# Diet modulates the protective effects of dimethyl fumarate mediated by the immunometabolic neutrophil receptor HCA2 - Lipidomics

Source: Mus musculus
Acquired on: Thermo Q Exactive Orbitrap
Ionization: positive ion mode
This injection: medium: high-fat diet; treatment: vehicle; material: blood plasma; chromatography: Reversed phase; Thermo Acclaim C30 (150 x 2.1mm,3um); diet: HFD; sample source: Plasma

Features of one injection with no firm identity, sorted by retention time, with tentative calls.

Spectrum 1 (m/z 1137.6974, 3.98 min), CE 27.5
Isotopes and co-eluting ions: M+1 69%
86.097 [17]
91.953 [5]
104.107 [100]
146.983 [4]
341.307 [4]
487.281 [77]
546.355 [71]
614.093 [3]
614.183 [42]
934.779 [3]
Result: Low-mass fragments fit 104.107 C5H14NO+, 86.097 C5H12N+. Often a marker: 104.107 (choline), 86.097 (leucine or isoleucine immonium); isomers are possible.

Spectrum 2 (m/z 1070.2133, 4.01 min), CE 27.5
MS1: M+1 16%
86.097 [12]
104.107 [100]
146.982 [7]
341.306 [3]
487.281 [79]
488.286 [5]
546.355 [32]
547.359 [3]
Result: Low-mass fragments fit 104.107 C5H14NO+, 86.097 C5H12N+. Often a marker: 104.107 (choline); isomers are possible.

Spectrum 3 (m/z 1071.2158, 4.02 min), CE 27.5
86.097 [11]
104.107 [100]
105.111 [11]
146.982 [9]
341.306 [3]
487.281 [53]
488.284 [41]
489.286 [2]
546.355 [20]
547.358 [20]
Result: Low-mass fragments fit 104.107 C5H14NO+, 86.097 C5H12N+. Often a marker: 104.107 (choline); isomers are possible.

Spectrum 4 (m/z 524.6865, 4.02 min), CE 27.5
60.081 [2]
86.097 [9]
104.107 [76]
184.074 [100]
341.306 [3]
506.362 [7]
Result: Low-mass fragments fit 104.107 C5H14NO+, 86.097 C5H12N+. Often a marker: 104.107 (choline); isomers are possible. The spectrum may be mixed.

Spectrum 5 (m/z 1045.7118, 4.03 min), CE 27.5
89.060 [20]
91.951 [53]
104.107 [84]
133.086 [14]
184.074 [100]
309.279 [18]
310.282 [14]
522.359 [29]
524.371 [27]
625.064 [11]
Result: Low-mass fragments fit 104.107 C5H14NO+, 89.060 C4H9O2+. Often a marker: 104.107 (choline), 89.060 (polyethylene glycol unit); isomers are possible.

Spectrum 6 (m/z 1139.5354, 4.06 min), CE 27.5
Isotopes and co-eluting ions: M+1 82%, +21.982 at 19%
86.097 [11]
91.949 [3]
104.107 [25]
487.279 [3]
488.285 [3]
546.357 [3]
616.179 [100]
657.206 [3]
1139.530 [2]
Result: Low-mass fragments fit 104.107 C5H14NO+, 86.097 C5H12N+. Often a marker: 104.107 (choline); isomers are possible.

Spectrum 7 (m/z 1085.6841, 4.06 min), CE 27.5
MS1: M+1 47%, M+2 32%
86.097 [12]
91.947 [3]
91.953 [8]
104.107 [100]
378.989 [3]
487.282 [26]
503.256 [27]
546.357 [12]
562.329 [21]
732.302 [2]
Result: Best ion formula, uncertain: C52H108KN2O14P2+. This ion alone may not settle the call.
Fragment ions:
  m/z 86.097 C5H12N+
  m/z 104.107 C5H14NO+

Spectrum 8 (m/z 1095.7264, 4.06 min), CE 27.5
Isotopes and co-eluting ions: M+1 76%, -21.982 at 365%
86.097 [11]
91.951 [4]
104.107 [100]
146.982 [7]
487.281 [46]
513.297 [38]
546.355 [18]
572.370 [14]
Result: Low-mass fragments fit 104.107 C5H14NO+, 86.097 C5H12N+. Often a marker: 104.107 (choline); isomers are possible.

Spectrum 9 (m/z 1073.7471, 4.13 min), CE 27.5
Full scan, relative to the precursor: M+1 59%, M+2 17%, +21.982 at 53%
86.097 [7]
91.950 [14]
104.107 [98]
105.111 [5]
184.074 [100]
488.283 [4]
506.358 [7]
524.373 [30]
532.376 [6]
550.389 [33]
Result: Low-mass fragments fit 104.107 C5H14NO+, 86.097 C5H12N+. Often a marker: 104.107 (choline); isomers are possible.

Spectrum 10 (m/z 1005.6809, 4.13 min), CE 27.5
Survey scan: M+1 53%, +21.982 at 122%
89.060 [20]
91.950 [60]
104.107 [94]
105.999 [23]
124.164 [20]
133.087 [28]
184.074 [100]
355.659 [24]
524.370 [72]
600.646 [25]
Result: Low-mass fragments fit 104.107 C5H14NO+, 89.060 C4H9O2+. Often a marker: 104.107 (choline), 89.060 (polyethylene glycol unit); isomers are possible.

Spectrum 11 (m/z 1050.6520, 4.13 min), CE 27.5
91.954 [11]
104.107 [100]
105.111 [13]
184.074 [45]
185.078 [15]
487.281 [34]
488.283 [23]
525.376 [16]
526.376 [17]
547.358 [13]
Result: Low-mass fragments fit 104.107 C5H14NO+. Often a marker: 104.107 (choline); isomers are possible. The spectrum may be mixed.

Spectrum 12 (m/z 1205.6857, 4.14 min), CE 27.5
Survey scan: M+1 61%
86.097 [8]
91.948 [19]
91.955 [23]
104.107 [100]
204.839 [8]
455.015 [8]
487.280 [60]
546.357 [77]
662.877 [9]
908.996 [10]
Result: Low-mass fragments fit 104.107 C5H14NO+, 86.097 C5H12N+. Often a marker: 104.107 (choline); isomers are possible.

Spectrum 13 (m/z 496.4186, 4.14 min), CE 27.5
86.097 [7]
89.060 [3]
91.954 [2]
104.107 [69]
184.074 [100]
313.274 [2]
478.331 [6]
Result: Low-mass fragments fit 104.107 C5H14NO+, 86.097 C5H12N+. Often a marker: 104.107 (choline); isomers are possible. The spectrum may be mixed.

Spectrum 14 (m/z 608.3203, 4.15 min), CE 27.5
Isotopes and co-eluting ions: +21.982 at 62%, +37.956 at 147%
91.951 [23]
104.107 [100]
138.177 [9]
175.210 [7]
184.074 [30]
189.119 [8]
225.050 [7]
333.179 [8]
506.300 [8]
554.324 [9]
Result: Low-mass fragments fit 104.107 C5H14NO+. Often a marker: 104.107 (choline); isomers are possible.

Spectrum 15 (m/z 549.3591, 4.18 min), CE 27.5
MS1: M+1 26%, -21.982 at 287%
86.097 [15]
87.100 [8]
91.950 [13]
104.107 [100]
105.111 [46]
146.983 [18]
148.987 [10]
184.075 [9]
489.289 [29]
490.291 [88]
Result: Low-mass fragments fit 104.107 C5H14NO+, 86.097 C5H12N+. Often a marker: 104.107 (choline); isomers are possible.
